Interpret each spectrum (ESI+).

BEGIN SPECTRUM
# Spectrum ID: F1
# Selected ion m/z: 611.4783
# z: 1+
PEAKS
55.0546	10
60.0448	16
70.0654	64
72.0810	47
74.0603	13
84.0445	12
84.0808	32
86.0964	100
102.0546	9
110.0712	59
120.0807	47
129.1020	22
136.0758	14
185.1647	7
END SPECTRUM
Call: Low-mass fragments fit 136.0758 C8H10NO+, 120.0807 C8H10N+, 110.0712 C5H8N3+, 102.0546 C4H8NO2+, 86.0964 C5H12N+, 84.0808 C5H10N+, 84.0445 C4H6NO+, 74.0603 C3H8NO+, 72.0810 C4H10N+, 70.0654 C4H8N+, 60.0448 C2H6NO+, 55.0546 C4H7+. Often a marker: 120.0807 (phenylalanine immonium), 110.0712 (histidine immonium), 86.0964 (leucine or isoleucine immonium); isomers are possible. Formula: undetermined. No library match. It comes off at 4.4 min.

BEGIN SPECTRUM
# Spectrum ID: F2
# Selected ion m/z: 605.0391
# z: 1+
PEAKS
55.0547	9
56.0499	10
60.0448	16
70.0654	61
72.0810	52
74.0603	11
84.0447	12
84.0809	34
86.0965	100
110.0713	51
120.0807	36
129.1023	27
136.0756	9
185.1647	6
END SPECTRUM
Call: Low-mass fragments fit 136.0756 C8H10NO+, 129.1023 C6H13N2O+, 120.0807 C8H10N+, 110.0713 C5H8N3+, 86.0965 C5H12N+, 84.0809 C5H10N+, 84.0447 C4H6NO+, 74.0603 C3H8NO+, 72.0810 C4H10N+, 70.0654 C4H8N+, 60.0448 C2H6NO+, 56.0499 C3H6N+, 55.0547 C4H7+. Often a marker: 120.0807 (phenylalanine immonium), 110.0713 (histidine immonium), 86.0965 (leucine or isoleucine immonium); isomers are possible. Formula: undetermined. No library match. It comes off at 4.4 min.

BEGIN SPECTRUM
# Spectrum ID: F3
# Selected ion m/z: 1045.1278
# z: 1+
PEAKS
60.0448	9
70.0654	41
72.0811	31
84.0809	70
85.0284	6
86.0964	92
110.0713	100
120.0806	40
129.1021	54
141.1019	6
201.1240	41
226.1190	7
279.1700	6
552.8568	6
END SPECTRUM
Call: Low-mass fragments fit 129.1021 C6H13N2O+, 120.0806 C8H10N+, 110.0713 C5H8N3+, 86.0964 C5H12N+, 85.0284 C4H5O2+, 84.0809 C5H10N+, 72.0811 C4H10N+, 70.0654 C4H8N+, 60.0448 C2H6NO+. Often a marker: 120.0806 (phenylalanine immonium), 110.0713 (histidine immonium), 86.0964 (leucine or isoleucine immonium); isomers are possible. Formula: undetermined. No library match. It comes off at 4.4 min.

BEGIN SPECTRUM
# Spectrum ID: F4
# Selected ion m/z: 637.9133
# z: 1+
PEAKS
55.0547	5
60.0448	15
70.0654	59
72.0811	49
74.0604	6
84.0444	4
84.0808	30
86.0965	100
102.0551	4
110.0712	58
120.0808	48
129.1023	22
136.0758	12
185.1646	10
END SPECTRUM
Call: Low-mass fragments fit 136.0758 C8H10NO+, 129.1023 C6H13N2O+, 120.0808 C8H10N+, 110.0712 C5H8N3+, 86.0965 C5H12N+, 84.0808 C5H10N+, 74.0604 C3H8NO+, 72.0811 C4H10N+, 70.0654 C4H8N+, 60.0448 C2H6NO+, 55.0547 C4H7+. Often a marker: 120.0808 (phenylalanine immonium), 110.0712 (histidine immonium), 86.0965 (leucine or isoleucine immonium); isomers are possible. Formula: undetermined. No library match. It comes off at 4.4 min.

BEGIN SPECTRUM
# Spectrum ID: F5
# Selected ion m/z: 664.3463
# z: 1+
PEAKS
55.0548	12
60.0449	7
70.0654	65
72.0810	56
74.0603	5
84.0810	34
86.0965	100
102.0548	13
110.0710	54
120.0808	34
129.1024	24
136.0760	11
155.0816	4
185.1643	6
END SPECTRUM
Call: Low-mass fragments fit 136.0760 C8H10NO+, 129.1024 C6H13N2O+, 120.0808 C8H10N+, 110.0710 C5H8N3+, 102.0548 C4H8NO2+, 86.0965 C5H12N+, 84.0810 C5H10N+, 72.0810 C4H10N+, 70.0654 C4H8N+, 60.0449 C2H6NO+, 55.0548 C4H7+. Often a marker: 120.0808 (phenylalanine immonium), 110.0710 (histidine immonium), 86.0965 (leucine or isoleucine immonium); isomers are possible. Formula: undetermined. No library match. It comes off at 4.5 min.

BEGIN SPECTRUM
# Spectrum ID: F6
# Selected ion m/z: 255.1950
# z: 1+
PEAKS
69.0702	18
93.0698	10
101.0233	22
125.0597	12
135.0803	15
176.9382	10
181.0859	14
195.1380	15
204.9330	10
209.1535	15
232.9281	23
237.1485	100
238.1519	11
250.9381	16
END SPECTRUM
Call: Ion formula probably C15H27O3+. Some main peaks are unassigned, so the spectrum may be mixed. It comes off at 4.6 min.

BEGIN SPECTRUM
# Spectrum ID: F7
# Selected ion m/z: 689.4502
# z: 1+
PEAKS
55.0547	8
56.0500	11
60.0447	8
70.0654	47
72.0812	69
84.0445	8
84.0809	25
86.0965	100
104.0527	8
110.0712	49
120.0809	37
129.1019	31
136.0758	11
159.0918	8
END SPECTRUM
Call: Low-mass fragments fit 159.0918 C10H11N2+, 136.0758 C8H10NO+, 120.0809 C8H10N+, 110.0712 C5H8N3+, 86.0965 C5H12N+, 84.0809 C5H10N+, 84.0445 C4H6NO+, 72.0812 C4H10N+, 70.0654 C4H8N+, 60.0447 C2H6NO+, 56.0500 C3H6N+, 55.0547 C4H7+. Often a marker: 120.0809 (phenylalanine immonium), 110.0712 (histidine immonium), 86.0965 (leucine or isoleucine immonium); isomers are possible. Formula: undetermined. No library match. It comes off at 4.7 min.

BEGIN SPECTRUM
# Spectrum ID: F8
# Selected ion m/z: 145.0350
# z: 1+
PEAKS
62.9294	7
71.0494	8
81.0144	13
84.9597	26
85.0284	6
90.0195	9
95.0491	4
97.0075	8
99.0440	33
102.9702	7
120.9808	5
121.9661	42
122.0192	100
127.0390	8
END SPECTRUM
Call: Low-mass fragments fit 99.0440 C5H7O2+, 85.0284 C4H5O2+. Formula: undetermined. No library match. It comes off at 4.8 min.

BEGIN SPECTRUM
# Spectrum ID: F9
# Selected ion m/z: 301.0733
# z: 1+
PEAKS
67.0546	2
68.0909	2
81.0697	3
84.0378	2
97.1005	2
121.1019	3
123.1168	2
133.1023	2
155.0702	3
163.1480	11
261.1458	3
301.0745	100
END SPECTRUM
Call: Ion formula probably C18H15NaOP+. Another ion of the same compound would help confirm this. It comes off at 4.8 min.

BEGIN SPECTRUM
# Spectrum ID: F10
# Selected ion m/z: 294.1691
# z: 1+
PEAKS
90.9766	43
142.0783	7
146.0602	10 = C9H8NO+
157.1009	7 = C12H13+
158.9644	10
164.1434	23 = C11H18N+
188.0710	39
230.1547	5 = C15H20NO+
235.1318	6 = C14H19O3+
248.1641	100 = C15H22NO2+
248.1872	8
249.1682	8
276.1589	25 = C16H22NO3+
294.1709	10 = precursor
END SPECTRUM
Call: Ion formula probably C16H24NO4+. Confidence 0.59. It comes off at 5.2 min.

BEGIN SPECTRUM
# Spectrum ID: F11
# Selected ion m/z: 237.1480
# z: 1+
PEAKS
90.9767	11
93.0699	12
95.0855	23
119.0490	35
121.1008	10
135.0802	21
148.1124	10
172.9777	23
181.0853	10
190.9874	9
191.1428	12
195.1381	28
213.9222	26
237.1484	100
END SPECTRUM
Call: Losses from the precursor: C2H2O to 195.1381, CH2O2 to 191.1428, C4H8 to 181.0853. Low-mass fragments fit 135.0802 C9H11O+, 121.1008 C9H13+, 95.0855 C7H11+, 93.0699 C7H9+. Formula: undetermined. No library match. It comes off at 5.2 min.

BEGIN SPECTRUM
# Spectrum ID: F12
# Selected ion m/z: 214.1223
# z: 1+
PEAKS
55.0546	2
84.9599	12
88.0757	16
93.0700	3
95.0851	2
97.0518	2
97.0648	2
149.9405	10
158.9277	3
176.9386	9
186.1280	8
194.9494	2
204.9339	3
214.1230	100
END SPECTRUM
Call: Composition C14H16NO+; not identified further. This scan alone may not settle the call. It comes off at 5.3 min.

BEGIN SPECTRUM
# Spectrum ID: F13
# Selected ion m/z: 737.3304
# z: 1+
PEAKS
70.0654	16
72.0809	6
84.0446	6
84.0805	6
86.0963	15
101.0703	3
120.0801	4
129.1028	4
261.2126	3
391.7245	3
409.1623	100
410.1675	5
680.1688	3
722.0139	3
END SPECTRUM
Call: Low-mass fragments fit 86.0963 C5H12N+, 84.0805 C5H10N+, 84.0446 C4H6NO+, 72.0809 C4H10N+, 70.0654 C4H8N+. Often a marker: 86.0963 (leucine or isoleucine immonium), 70.0654 (proline immonium); isomers are possible. Tentative formulas, best first: C36H53N2O12S+, score 0.13. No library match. It comes off at 5.3 min.

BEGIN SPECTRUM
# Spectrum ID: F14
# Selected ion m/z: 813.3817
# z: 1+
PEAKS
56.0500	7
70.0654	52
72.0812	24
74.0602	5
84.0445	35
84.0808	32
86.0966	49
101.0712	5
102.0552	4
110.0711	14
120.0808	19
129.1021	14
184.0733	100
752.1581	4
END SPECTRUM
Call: Low-mass fragments fit 129.1021 C6H13N2O+, 120.0808 C8H10N+, 110.0711 C5H8N3+, 86.0966 C5H12N+, 84.0808 C5H10N+, 84.0445 C4H6NO+, 74.0602 C3H8NO+, 72.0812 C4H10N+, 70.0654 C4H8N+, 56.0500 C3H6N+. Often a marker: 120.0808 (phenylalanine immonium), 84.0808 (lysine or pipecolate immonium), 84.0445 (glutamate or glutamine fragment); isomers are possible. Formula: undetermined. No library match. It comes off at 5.4 min.

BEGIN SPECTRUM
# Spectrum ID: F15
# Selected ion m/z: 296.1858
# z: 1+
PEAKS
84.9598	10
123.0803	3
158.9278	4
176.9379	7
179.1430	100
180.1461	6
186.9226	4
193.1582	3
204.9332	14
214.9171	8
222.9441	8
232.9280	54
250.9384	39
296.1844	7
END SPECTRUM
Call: Ion formula probably C16H26NO4+. Some main peaks are unassigned, so the spectrum may be mixed. It comes off at 5.5 min.

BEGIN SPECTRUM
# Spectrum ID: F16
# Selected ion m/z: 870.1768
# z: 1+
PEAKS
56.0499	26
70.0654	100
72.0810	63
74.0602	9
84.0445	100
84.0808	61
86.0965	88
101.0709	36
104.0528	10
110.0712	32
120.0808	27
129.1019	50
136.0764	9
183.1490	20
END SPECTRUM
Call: Low-mass fragments fit 136.0764 C8H10NO+, 120.0808 C8H10N+, 110.0712 C5H8N3+, 101.0709 C4H9N2O+, 86.0965 C5H12N+, 84.0808 C5H10N+, 84.0445 C4H6NO+, 74.0602 C3H8NO+, 72.0810 C4H10N+, 70.0654 C4H8N+, 56.0499 C3H6N+. Often a marker: 120.0808 (phenylalanine immonium), 110.0712 (histidine immonium), 86.0965 (leucine or isoleucine immonium); isomers are possible. Formula: undetermined. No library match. It comes off at 5.5 min.

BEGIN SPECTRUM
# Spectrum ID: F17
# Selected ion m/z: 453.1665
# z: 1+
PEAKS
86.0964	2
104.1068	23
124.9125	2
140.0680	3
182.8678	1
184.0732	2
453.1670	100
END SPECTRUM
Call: Low-mass fragments fit 104.1068 C5H14NO+, 86.0964 C5H12N+. Often a marker: 104.1068 (choline); isomers are possible. Tentative formulas, best first: C19H30N2NaO7S+, score 0.27. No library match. It comes off at 5.6 min.

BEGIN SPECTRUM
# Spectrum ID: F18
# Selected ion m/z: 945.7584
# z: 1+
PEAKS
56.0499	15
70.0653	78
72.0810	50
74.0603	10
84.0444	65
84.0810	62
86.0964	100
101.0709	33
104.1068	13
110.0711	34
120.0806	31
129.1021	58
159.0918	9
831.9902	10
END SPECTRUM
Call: Low-mass fragments fit 159.0918 C10H11N2+, 129.1021 C6H13N2O+, 120.0806 C8H10N+, 110.0711 C5H8N3+, 104.1068 C5H14NO+, 101.0709 C4H9N2O+, 86.0964 C5H12N+, 84.0810 C5H10N+, 84.0444 C4H6NO+, 74.0603 C3H8NO+, 72.0810 C4H10N+, 70.0653 C4H8N+, 56.0499 C3H6N+. Often a marker: 120.0806 (phenylalanine immonium), 110.0711 (histidine immonium), 86.0964 (leucine or isoleucine immonium); isomers are possible. Formula: undetermined. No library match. It comes off at 5.7 min.

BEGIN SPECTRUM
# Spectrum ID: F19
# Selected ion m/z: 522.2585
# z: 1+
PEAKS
86.0966	20 = C5H12N+
104.1072	55 = C5H14NO+
105.1104	11
107.0854	7 = C8H11+
120.9661	8
184.0732	77
185.0760	22
186.0785	24
195.0016	9
431.2368	6
461.2077	29 = C23H35NaO6P+
479.2172	100 = C23H37NaO7P+
480.2198	9
522.2610	9 = precursor
END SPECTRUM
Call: A weak lead: LPE 20:5, C25H42NO7P, [M+Na]+. Confidence 0.58. It comes off at 5.8 min.

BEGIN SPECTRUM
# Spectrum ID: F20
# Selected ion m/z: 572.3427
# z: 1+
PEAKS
86.0966	28
95.0857	6 = C7H11+
104.1069	100
123.0442	51 = C7H7O2+
146.9817	22
147.0442	8 = C9H7O2+
299.2588	5 = C18H35O3+
313.2734	13 = C19H37O3+
361.2742	59 = C23H37O3+
362.2771	9
379.2837	18 = C23H39O4+
445.2332	34
467.1875	5
504.3055	24
END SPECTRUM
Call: Ion formula probably C29H50NO10+. Confidence 0.54. It comes off at 5.9 min.

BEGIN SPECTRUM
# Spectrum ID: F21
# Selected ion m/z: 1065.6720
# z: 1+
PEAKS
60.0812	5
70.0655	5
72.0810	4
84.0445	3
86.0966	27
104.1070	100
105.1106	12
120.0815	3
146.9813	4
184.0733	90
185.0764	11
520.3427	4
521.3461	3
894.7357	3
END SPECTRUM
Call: Low-mass fragments fit 104.1070 C5H14NO+, 86.0966 C5H12N+, 70.0655 C4H8N+. Often a marker: 104.1070 (choline); isomers are possible. Formula: undetermined. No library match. It comes off at 6.1 min.

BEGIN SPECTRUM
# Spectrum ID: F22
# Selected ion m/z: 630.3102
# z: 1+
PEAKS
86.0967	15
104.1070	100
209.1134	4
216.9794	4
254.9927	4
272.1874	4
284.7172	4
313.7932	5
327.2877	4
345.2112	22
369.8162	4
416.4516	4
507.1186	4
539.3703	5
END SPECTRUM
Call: Low-mass fragments fit 104.1070 C5H14NO+, 86.0967 C5H12N+. Often a marker: 104.1070 (choline), 86.0967 (leucine or isoleucine immonium); isomers are possible. Formula: undetermined. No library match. It comes off at 6.2 min.

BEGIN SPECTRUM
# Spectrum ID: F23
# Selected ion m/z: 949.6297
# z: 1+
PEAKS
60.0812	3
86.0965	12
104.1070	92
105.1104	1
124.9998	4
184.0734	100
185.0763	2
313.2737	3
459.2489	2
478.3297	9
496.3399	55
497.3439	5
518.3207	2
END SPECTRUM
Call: Low-mass fragments fit 104.1070 C5H14NO+, 86.0965 C5H12N+. Often a marker: 104.1070 (choline); isomers are possible. Formula: undetermined. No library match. It comes off at 6.3 min.

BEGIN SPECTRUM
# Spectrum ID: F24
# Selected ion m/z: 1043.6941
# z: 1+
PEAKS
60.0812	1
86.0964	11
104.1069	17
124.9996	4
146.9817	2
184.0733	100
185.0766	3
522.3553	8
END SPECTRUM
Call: Low-mass fragments fit 104.1069 C5H14NO+, 86.0964 C5H12N+. Often a marker: 104.1069 (choline); isomers are possible. Formula: undetermined. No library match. It comes off at 6.3 min.

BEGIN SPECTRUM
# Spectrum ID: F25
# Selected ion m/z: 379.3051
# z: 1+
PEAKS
57.0703	14 = C4H9+
71.0858	21 = C5H11+
73.0652	4 = C4H9O+
83.0855	2
85.1012	29 = C6H13+
89.0597	100 = C4H9O2+
90.9766	3
91.9289	2
119.0486	4
120.0526	3
133.0859	31 = C6H13O3+
177.1120	5 = C8H17O4+
239.1482	4 = C10H23O6+
264.2671	14
END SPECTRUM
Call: [M+H]+ of C20H42O6; a weak lead is 2-[2-[2-[2-(2-decoxyethoxy)ethoxy]ethoxy]ethoxy]ethanol, CCCCCCCCCCOCCOCCOCCOCCOCCO or something close to it. Confidence 0.61. It comes off at 6.4 min.
Ranked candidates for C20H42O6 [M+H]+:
2-[2-[2-[2-(2-decoxyethoxy)ethoxy]ethoxy]ethoxy]ethanol, CCCCCCCCCCOCCOCCOCCOCCOCCO: 61%
CCCCCCC(C)CCOCCOCCOCCOCCOCCO: 3%
none of these: 36%

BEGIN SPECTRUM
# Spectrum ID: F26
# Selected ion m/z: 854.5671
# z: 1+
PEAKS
67.0547	4 = C5H7+
79.0546	5 = C6H7+
86.0964	62 = C5H12N+
95.0857	5 = C7H11+
104.1070	28 = C5H14NO+
104.8713	4
146.9815	100 = C2H5NaO4P+
184.0731	7
216.8633	5
339.8261	6
547.2274	5
559.0149	5
671.5001	26
672.4961	7
END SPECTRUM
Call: A weak lead: PC 40:7, C48H82NO8P, [M+Na]+. Confidence 0.57. It comes off at 6.6 min.

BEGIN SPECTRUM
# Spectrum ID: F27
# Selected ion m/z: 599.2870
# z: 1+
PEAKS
51.9462	1
57.0701	1
95.0854	2
104.1070	36 = C5H14NO+
258.0586	2
262.0162	2
313.1540	100 = C18H21N2O3+
314.1566	12
END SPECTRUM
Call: [M+H]+ of C34H38N4O6; a weak lead is C=CC1=C(C)C(=Cc2[nH]c(Cc3[nH]c(C=C4NC(=O)C(C=C)=C4C)c(C)c3CCC(=O)OC)c(CCC(=O)O)c2C)NC1=O or something close to it. Confidence 0.51. It comes off at 6.9 min.
Ranked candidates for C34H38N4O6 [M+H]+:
C=CC1=C(C)C(=Cc2[nH]c(Cc3[nH]c(C=C4NC(=O)C(C)=C4C=C)c(C)c3CCC(=O)O)c(CCC(=O)OC)c2C)NC1=O: 21%
C=CC1=C(C)C(=Cc2[nH]c(Cc3[nH]c(C=C4NC(=O)C(C)=C4C=C)c(C)c3CCC(=O)OC)c(CCC(=O)O)c2C)NC1=O: 7%
C=CC1=C(C)C(=O)NC1=Cc1[nH]c(Cc2[nH]c(C=C3NC(=O)C(C)=C3C=C)c(C)c2CCC(=O)OC)c(CCC(=O)O)c1C: 7%
COc1cc(-c2ccc(N(C)CCN(C)c3ccc(-c4cc(OC)c(C(C)=O)c(OC)c4)nc3)cn2)cc(OC)c1C(C)=O: 6%
C=CC1=C(C)C(=Cc2[nH]c(Cc3[nH]c(C=C4NC(=O)C(C=C)=C4C)c(C)c3CCC(=O)OC)c(CCC(=O)O)c2C)NC1=O: 4%
none of these: 55%

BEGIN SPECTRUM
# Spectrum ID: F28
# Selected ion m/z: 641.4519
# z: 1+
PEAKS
86.0966	14 = C5H12N+
91.9289	2
104.1069	89 = C5H14NO+
116.1251	2
124.9998	3
160.0602	2
162.8890	2
184.0734	100 = C5H15NO4P+
302.3113	2
506.3599	4
524.3713	45 = C26H55NO7P+
525.3738	4
610.3522	2
END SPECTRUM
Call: A weak lead: PC 23:0;O, C31H62NO9P, [M+NH4]+. Confidence 0.56. It comes off at 6.9 min.

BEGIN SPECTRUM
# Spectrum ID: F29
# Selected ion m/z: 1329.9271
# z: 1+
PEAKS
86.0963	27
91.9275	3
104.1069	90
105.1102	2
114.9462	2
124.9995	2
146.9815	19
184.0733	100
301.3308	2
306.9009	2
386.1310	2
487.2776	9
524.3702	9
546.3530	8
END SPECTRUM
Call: Low-mass fragments fit 104.1069 C5H14NO+, 86.0963 C5H12N+. Often a marker: 104.1069 (choline); isomers are possible. Formula: undetermined. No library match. It comes off at 7.0 min.
